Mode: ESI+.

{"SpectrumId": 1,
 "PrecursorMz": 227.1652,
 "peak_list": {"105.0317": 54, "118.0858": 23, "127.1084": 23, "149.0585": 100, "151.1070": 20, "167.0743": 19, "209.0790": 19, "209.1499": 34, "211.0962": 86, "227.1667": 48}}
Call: Tentative composition C13H23O3+. This scan alone may not settle the call. Some main peaks are unassigned, so the spectrum may be mixed. Retention 1.1 min.

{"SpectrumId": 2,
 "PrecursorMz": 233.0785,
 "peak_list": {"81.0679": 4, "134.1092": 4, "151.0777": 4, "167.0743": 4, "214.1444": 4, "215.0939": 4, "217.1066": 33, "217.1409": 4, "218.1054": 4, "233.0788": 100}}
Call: Tentative composition C11H14NaO4+. This ion alone may not settle the call. Retention 1.6 min.

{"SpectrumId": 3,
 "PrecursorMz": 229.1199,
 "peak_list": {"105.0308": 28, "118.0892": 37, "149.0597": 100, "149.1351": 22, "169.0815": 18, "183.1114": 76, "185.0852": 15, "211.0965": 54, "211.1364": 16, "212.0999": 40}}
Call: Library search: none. No formula scored well. Retention 1.2 min.

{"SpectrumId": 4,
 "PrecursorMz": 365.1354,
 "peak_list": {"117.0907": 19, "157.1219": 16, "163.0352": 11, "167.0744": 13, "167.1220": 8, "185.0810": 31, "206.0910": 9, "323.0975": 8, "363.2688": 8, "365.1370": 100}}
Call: Ion formula C20H22NaO5+; adduct and structure open. This ion alone may not settle the call. Retention 1.5 min.

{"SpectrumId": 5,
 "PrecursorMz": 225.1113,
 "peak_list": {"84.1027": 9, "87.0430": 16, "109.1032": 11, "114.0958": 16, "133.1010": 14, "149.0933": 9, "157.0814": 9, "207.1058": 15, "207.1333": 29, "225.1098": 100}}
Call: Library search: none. No formula scored well. Low-mass fragments fit 133.1010 C10H13+, 87.0430 C4H7O2+. Retention 1.1 min.

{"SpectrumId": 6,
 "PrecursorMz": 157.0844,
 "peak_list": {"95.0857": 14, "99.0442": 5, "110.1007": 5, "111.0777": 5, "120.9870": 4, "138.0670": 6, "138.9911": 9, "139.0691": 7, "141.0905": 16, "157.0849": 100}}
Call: Tentative composition C6H14NaO3+. This scan alone may not settle the call. Retention 1.0 min.

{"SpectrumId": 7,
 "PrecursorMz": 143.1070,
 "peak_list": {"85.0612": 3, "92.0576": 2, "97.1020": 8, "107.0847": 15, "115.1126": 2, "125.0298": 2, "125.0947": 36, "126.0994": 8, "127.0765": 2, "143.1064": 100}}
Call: Ion formula C8H15O2+; adduct and structure open. This scan alone may not settle the call. Retention 1.1 min.

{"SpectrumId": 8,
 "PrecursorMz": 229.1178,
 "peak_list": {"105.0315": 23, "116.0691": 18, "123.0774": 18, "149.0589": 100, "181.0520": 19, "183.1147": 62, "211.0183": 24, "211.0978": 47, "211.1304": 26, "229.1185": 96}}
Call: Ion formula C10H17N2O4+; adduct and structure open. This scan alone may not settle the call. Retention 1.2 min.

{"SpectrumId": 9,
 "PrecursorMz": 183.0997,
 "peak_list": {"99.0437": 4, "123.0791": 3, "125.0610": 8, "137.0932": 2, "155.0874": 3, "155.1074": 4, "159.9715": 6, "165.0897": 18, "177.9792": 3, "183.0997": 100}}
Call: Tentative composition C6H11N6O+. This scan alone may not settle the call. Retention 1.5 min.

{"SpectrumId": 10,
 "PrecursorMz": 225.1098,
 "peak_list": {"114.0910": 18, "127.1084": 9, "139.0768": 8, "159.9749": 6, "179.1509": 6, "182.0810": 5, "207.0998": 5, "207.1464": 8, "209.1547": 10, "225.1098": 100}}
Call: Tentative composition C10H18NaO4+. This scan alone may not settle the call. Retention 1.5 min.

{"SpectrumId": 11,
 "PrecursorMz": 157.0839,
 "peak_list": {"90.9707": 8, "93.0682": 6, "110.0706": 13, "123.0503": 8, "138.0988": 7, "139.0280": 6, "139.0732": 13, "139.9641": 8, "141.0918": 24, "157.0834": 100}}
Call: Tentative composition C6H14NaO3+. This scan alone may not settle the call. Retention 1.0 min.

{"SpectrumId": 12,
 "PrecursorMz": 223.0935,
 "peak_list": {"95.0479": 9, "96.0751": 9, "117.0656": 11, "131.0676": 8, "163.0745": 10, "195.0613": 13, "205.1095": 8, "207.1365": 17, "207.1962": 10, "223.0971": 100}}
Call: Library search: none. No formula scored well. Precursor loses C2H4 to 195.0613. Retention 1.2 min.

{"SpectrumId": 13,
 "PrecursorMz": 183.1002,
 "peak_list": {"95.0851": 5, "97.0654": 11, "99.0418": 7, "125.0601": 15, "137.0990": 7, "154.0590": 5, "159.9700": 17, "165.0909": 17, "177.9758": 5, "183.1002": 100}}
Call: Ion formula C10H15O3+; adduct and structure open. This scan alone may not settle the call. Retention 1.6 min.

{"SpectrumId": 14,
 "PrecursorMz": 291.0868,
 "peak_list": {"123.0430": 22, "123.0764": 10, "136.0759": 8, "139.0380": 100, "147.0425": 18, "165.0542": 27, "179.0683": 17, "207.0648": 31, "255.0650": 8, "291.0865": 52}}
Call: Tentatively epicatechin, Oc1cc(O)c2c(c1)OC(c1ccc(O)c(O)c1)C(O)C2 or a related isomer (C15H14O6, [M+H]+). Likely class: Flavonoids. Retention 1.6 min.
Candidates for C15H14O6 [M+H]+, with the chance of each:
  epicatechin, Oc1cc(O)c2c(c1)OC(c1ccc(O)c(O)c1)C(O)C2: 0.26
  O=C1C=CC(C2Oc3cc(O)cc(O)c3CC2O)CC1=O: 0.06
  3`,4,4`,5,7-Pentahydroxyflavan, Oc1cc(O)c2c(c1)OC(c1ccc(O)c(O)c1)CC2O: 0.05
  other: 0.63
Assigned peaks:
  291.0865 = C15H15O6+ (precursor)
  255.0650 = C15H11O4+ (loss of 2 H2O)
  207.0648 = C11H11O4+ (loss of C4H4O2)
  165.0542 = C9H9O3+
  139.0380 = C7H7O3+
  123.0430 = C7H7O2+

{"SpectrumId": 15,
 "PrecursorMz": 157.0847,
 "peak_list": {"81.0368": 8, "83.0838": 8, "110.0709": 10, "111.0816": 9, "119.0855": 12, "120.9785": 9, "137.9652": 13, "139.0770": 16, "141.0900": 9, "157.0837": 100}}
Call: Tentative composition C6H14NaO3+. This scan alone may not settle the call. Retention 1.1 min.

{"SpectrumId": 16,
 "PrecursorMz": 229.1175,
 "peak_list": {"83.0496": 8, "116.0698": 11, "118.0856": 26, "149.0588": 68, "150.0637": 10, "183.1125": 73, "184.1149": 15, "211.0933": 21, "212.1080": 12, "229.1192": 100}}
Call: C10H17N2O4+; most likely C10H16N2O4 as [M+H]+. No structure assigned. Retention 1.4 min.
Assigned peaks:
  229.1192 = C10H17N2O4+ (precursor)
  183.1125 = C9H15N2O2+ (loss of CH2O2)
  149.0588 = C9H9O2+ (loss of CH8N2O2)
  118.0856 = C5H12NO2+
  116.0698 = C5H10NO2+
  83.0496 = C5H7O+

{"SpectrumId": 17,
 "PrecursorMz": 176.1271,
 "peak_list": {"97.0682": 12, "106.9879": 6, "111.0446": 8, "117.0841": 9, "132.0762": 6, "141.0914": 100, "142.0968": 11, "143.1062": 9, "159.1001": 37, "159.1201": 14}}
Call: C8H18NO3+; most likely C8H14O3 as [M+NH4]+. No structure assigned. This scan alone may not settle the call. Retention 1.7 min.
Assigned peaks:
  141.0914 = C8H13O2+ (loss of H2O + NH3)

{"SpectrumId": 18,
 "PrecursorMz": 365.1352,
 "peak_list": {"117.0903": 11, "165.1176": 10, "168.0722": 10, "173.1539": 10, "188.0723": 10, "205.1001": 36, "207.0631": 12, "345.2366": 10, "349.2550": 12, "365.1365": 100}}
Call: Tentative composition C20H22NaO5+. This ion alone may not settle the call. Retention 1.4 min.

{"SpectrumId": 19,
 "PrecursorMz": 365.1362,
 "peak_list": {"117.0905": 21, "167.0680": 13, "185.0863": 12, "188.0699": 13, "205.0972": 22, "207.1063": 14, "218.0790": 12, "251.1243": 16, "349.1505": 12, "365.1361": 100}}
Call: Tentative composition C20H22NaO5+. This ion alone may not settle the call. Retention 1.3 min.

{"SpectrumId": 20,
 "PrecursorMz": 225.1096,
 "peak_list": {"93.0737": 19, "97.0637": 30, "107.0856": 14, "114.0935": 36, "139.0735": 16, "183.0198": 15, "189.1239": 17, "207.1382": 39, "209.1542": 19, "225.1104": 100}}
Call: Tentative composition C10H18NaO4+. This scan alone may not settle the call. Retention 1.4 min.

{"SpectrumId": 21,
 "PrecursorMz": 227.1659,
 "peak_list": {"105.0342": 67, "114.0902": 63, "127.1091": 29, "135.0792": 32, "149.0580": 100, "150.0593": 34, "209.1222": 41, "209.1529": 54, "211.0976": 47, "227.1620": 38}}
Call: Tentative composition C13H23O3+. This scan alone may not settle the call. Some main peaks are unassigned, so the spectrum may be mixed. Retention 1.0 min.

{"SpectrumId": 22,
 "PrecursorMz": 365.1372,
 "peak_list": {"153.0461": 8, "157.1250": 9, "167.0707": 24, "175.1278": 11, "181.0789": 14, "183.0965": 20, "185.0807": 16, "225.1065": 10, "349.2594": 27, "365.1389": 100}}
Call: Tentative composition C20H22NaO5+. This ion alone may not settle the call. Retention 1.6 min.

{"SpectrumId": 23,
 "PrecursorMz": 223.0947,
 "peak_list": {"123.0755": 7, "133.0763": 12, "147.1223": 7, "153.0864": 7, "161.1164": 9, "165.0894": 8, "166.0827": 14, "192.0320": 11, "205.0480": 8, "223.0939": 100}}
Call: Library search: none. No formula scored well. Retention 1.2 min.

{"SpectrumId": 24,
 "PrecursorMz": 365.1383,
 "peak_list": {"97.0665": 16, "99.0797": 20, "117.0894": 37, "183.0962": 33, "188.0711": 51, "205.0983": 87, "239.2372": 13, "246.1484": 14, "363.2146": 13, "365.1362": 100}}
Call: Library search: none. No formula scored well. Retention 1.4 min.

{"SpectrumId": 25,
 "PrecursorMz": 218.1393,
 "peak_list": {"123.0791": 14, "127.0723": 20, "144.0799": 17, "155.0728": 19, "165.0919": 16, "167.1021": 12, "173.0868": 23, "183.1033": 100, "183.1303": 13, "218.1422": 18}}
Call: Tentative composition C10H20NO4+. Retention 1.6 min.

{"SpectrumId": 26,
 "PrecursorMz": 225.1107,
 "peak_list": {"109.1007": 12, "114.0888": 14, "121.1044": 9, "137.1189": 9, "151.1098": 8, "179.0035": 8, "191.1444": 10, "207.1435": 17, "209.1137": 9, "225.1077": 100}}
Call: Tentative composition C10H18NaO4+. This scan alone may not settle the call. Retention 1.0 min.

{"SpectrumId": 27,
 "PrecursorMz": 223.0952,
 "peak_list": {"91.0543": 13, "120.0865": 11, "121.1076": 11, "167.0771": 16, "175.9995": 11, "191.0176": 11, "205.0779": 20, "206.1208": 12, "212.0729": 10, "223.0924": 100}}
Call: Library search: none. No formula scored well. Precursor loses C5H8O4 to 91.0543. Low-mass fragments fit 91.0543 C7H7+. Possible markers: 91.0543 (benzyl or tropylium). Retention 1.1 min.

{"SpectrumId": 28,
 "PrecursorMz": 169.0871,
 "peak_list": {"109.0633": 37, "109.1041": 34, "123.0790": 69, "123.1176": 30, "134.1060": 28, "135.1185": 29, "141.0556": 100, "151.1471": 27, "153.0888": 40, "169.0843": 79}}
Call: Ion formula C9H13O3+; adduct and structure open. This scan alone may not settle the call. Retention 1.5 min.

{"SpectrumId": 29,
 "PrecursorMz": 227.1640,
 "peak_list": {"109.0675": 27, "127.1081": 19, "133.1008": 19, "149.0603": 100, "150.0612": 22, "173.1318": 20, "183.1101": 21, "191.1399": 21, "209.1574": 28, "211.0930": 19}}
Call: Tentative composition C13H23O3+. Some main peaks are unassigned, so the spectrum may be mixed. Retention 1.0 min.

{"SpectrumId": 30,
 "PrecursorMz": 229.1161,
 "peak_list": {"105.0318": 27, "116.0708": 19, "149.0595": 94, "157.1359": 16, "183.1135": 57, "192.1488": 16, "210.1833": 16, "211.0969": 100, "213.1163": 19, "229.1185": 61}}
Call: Ion formula C10H17N2O4+; adduct and structure open. This scan alone may not settle the call. Retention 1.3 min.

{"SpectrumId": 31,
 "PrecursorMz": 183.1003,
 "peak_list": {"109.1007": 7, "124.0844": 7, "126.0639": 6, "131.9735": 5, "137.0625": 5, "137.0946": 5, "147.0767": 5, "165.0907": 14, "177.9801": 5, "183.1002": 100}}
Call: Tentative composition C10H15O3+. Retention 1.6 min.

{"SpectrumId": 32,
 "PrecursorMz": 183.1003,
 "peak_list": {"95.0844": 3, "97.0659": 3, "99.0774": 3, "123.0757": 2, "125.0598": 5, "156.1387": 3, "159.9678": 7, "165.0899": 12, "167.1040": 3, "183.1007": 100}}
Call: Tentative composition C10H15O3+. Retention 1.5 min.

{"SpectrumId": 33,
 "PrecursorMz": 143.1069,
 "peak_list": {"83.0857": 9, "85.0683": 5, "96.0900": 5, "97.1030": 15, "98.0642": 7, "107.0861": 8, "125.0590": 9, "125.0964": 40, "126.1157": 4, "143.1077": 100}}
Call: C8H15O2+; most likely C8H14O2 as [M+H]+. No structure assigned. This scan alone may not settle the call. Retention 1.6 min.
Candidates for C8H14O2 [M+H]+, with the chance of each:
  gamma-Octanolactone, CCCCC1CCC(=O)O1: 0.09
  3,6-Octanedione, CCC(=O)CCC(=O)CC: 0.04
  6-methylheptane-2,5-dione, CC(=O)CCC(=O)C(C)C: 0.03
  3-methylheptane-2,6-dione, CC(=O)CCC(C)C(C)=O: 0.03
  2,5-Octanedione, CCCC(=O)CCC(C)=O: 0.03
  other: 0.78
Assigned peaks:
  143.1077 = C8H15O2+ (precursor)
  125.0964 = C8H13O+ (loss of H2O)
  107.0861 = C8H11+ (loss of 2 H2O)
  83.0857 = C6H11+ (loss of C2H4O2)

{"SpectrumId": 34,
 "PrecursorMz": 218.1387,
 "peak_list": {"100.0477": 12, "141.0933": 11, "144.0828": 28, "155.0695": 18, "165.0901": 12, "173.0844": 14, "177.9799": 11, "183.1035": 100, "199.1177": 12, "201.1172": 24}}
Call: Ion formula C10H20NO4+; adduct and structure open. Retention 1.6 min.

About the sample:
Study organism: Homo sapiens
Mass spectrometer: maXis
Preparation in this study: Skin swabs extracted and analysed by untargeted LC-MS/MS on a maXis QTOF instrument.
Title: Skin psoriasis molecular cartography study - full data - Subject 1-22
